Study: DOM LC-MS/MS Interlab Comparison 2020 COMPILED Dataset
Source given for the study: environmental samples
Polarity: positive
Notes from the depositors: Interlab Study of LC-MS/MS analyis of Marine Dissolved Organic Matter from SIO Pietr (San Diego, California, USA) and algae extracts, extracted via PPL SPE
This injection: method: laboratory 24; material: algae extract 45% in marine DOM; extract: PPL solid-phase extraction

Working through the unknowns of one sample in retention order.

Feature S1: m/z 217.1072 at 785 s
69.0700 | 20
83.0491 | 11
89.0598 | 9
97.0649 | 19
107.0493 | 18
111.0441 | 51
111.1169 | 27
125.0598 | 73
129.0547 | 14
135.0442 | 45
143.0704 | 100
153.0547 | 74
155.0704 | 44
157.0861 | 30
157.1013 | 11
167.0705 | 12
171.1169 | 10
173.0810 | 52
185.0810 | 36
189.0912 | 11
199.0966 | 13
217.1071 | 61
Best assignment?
C10H17O5+; most likely C10H16O5 as [M+H]+. No structure assigned.
Peak formulas, by exact mass: 69.0700 C5H9+ loss of C5H8O5 | 83.0491 C5H7O+ loss of C5H10O4 | 89.0598 C4H9O2+ loss of C6H8O3 | 97.0649 C6H9O+ loss of C4H8O4 | 107.0493 C7H7O+ loss of C3H10O4 | 111.0441 C6H7O2+ loss of C4H10O3 | 111.1169 C8H15+ loss of C2H2O5 | 125.0598 C7H9O2+ loss of C3H8O3 | 129.0547 C6H9O3+ loss of C4H8O2 | 135.0442 C8H7O2+ loss of C2H10O3 | 143.0704 C7H11O3+ loss of C3H6O2 | 153.0547 C8H9O3+ loss of C2H8O2 | 155.0704 C8H11O3+ loss of C2H6O2 | 157.0861 C8H13O3+ loss of C2H4O2 | 167.0705 C9H11O3+ loss of CH6O2 | 173.0810 C8H13O4+ loss of C2H4O | 185.0810 C9H13O4+ loss of CH4O | 199.0966 C10H15O4+ loss of H2O | 217.1071 C10H17O5+ precursor

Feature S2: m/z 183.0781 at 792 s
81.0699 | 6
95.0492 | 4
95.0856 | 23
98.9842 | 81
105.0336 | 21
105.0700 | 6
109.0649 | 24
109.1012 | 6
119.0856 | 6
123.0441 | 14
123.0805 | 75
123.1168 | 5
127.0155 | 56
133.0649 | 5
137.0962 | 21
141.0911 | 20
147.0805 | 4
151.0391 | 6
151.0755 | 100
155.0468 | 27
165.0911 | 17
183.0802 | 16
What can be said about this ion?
Ion formula C6H16O4P+; adduct and structure open. Some main peaks are unassigned, so the spectrum may be mixed.

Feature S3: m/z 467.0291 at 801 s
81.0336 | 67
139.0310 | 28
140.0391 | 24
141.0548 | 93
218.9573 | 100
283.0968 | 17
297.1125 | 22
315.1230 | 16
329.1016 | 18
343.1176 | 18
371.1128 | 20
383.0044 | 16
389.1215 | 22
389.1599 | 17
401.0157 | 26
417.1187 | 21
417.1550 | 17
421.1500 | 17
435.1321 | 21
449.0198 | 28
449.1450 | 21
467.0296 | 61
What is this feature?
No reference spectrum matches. Formula: undetermined. Neutral losses: H2O to 449.0198. Low-mass fragments fit 141.0548 C7H9O3+, 81.0336 C5H5O+.

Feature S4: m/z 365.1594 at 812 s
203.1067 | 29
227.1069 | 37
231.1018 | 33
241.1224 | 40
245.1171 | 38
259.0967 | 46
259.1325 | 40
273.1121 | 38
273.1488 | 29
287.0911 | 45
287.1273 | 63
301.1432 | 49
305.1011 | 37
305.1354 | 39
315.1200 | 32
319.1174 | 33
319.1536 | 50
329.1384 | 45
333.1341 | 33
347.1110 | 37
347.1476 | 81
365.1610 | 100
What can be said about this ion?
C19H25O7+; most likely C19H24O7 as [M+H]+. No structure assigned.
Peak formulas, by exact mass: 203.1067 C13H15O2+ loss of C6H10O5 | 227.1069 C15H15O2+ loss of C4H10O5 | 231.1018 C14H15O3+ loss of C5H10O4 | 241.1224 C16H17O2+ loss of C3H8O5 | 245.1171 C15H17O3+ loss of C4H8O4 | 259.0967 C15H15O4+ loss of C4H10O3 | 259.1325 C16H19O3+ loss of C3H6O4 | 273.1121 C16H17O4+ loss of C3H8O3 | 273.1488 C17H21O3+ loss of C2H4O4 | 287.0911 C16H15O5+ loss of C3H10O2 | 287.1273 C17H19O4+ loss of C2H6O3 | 301.1432 C18H21O4+ loss of CH2O2 + H2O | 319.1174 C17H19O6+ loss of C2H6O | 319.1536 C18H23O5+ loss of CH2O2 | 329.1384 C19H21O5+ loss of 2 H2O | 333.1341 C18H21O6+ loss of CH4O | 365.1610 C19H25O7+ precursor

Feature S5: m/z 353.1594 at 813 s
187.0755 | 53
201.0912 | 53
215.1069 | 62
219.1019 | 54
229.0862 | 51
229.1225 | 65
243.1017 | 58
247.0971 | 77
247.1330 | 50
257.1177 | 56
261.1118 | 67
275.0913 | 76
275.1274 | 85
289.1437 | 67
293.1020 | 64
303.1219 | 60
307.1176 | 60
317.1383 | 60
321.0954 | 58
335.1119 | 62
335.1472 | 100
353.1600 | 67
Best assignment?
C18H25O7+; most likely C18H24O7 as [M+H]+. No structure assigned.
Peak formulas, by exact mass: 187.0755 C12H11O2+ loss of C6H14O5 | 201.0912 C13H13O2+ loss of C5H12O5 | 215.1069 C14H15O2+ loss of C4H10O5 | 219.1019 C13H15O3+ loss of C5H10O4 | 229.1225 C15H17O2+ loss of C3H8O5 | 243.1017 C15H15O3+ loss of C3H10O4 | 247.0971 C14H15O4+ loss of C4H10O3 | 247.1330 C15H19O3+ loss of C3H6O4 | 257.1177 C16H17O3+ loss of C2H8O4 | 261.1118 C15H17O4+ loss of C3H8O3 | 275.0913 C15H15O5+ loss of C3H10O2 | 275.1274 C16H19O4+ loss of C2H6O3 | 289.1437 C17H21O4+ loss of CH2O2 + H2O | 293.1020 C15H17O6+ loss of C3H8O | 307.1176 C16H19O6+ loss of C2H6O | 317.1383 C18H21O5+ loss of 2 H2O | 353.1600 C18H25O7+ precursor

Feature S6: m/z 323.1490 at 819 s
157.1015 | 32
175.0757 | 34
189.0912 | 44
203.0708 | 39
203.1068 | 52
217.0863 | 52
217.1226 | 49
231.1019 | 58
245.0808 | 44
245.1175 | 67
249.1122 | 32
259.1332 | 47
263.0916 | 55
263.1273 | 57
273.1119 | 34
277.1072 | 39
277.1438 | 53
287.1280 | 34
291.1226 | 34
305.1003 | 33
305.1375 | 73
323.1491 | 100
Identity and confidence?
C17H23O6+; most likely C17H22O6 as [M+H]+. No structure assigned.
Peak formulas, by exact mass: 157.1015 C12H13+ loss of C5H10O6 | 175.0757 C11H11O2+ loss of C6H12O4 | 189.0912 C12H13O2+ loss of C5H10O4 | 203.0708 C12H11O3+ loss of C5H12O3 | 203.1068 C13H15O2+ loss of C4H8O4 | 217.0863 C13H13O3+ loss of C4H10O3 | 217.1226 C14H17O2+ loss of C3H6O4 | 231.1019 C14H15O3+ loss of C3H8O3 | 245.0808 C14H13O4+ loss of C3H10O2 | 245.1175 C15H17O3+ loss of C2H6O3 | 249.1122 C14H17O4+ loss of C3H6O2 | 259.1332 C16H19O3+ loss of CH2O2 + H2O | 263.0916 C14H15O5+ loss of C3H8O | 263.1273 C15H19O4+ loss of C2H4O2 | 273.1119 C16H17O4+ loss of CH6O2 | 277.1072 C15H17O5+ loss of C2H6O | 277.1438 C16H21O4+ loss of CH2O2 | 287.1280 C17H19O4+ loss of 2 H2O | 291.1226 C16H19O5+ loss of CH4O | 323.1491 C17H23O6+ precursor

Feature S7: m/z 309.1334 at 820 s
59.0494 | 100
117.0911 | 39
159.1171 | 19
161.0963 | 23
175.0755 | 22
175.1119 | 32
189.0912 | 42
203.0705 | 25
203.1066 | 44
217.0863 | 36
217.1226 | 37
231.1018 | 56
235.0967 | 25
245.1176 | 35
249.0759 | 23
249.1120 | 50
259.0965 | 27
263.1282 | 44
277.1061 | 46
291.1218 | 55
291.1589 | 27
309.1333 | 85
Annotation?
C16H21O6+; most likely C16H20O6 as [M+H]+. No structure assigned.
Peak formulas, by exact mass: 59.0494 C3H7O+ | 117.0911 C6H13O2+ loss of C10H8O4 | 159.1171 C12H15+ loss of C4H6O6 | 161.0963 C11H13O+ loss of C5H8O5 | 175.0755 C11H11O2+ loss of C5H10O4 | 175.1119 C12H15O+ loss of C4H6O5 | 189.0912 C12H13O2+ loss of C4H8O4 | 203.0705 C12H11O3+ loss of C4H10O3 | 203.1066 C13H15O2+ loss of C3H6O4 | 217.0863 C13H13O3+ loss of C3H8O3 | 217.1226 C14H17O2+ loss of C2H4O4 | 231.1018 C14H15O3+ loss of C2H6O3 | 235.0967 C13H15O4+ loss of C3H6O2 | 245.1176 C15H17O3+ loss of CH2O2 + H2O | 249.0759 C13H13O5+ loss of C3H8O | 249.1120 C14H17O4+ loss of C2H4O2 | 259.0965 C15H15O4+ loss of CH6O2 | 263.1282 C15H19O4+ loss of CH2O2 | 309.1333 C16H21O6+ precursor

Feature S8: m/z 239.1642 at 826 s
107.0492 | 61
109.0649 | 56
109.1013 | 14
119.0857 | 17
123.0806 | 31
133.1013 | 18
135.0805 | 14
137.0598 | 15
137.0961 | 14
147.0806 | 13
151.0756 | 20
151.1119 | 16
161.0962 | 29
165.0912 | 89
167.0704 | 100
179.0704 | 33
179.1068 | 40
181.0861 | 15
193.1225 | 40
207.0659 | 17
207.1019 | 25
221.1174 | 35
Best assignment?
C14H23O3+; most likely C14H22O3 as [M+H]+. No structure assigned.
Peak formulas, by exact mass: 107.0492 C7H7O+ loss of C7H16O2 | 109.0649 C7H9O+ loss of C7H14O2 | 109.1013 C8H13+ loss of C6H10O3 | 119.0857 C9H11+ loss of C5H12O3 | 123.0806 C8H11O+ loss of C6H12O2 | 133.1013 C10H13+ loss of C4H10O3 | 135.0805 C9H11O+ loss of C5H12O2 | 137.0598 C8H9O2+ loss of C6H14O | 137.0961 C9H13O+ loss of C5H10O2 | 151.0756 C9H11O2+ loss of C5H12O | 151.1119 C10H15O+ loss of C4H8O2 | 161.0962 C11H13O+ loss of C3H10O2 | 165.0912 C10H13O2+ loss of C4H10O | 167.0704 C9H11O3+ loss of C5H12 | 179.1068 C11H15O2+ loss of C3H8O | 181.0861 C10H13O3+ loss of C4H10 | 193.1225 C12H17O2+ loss of C2H6O
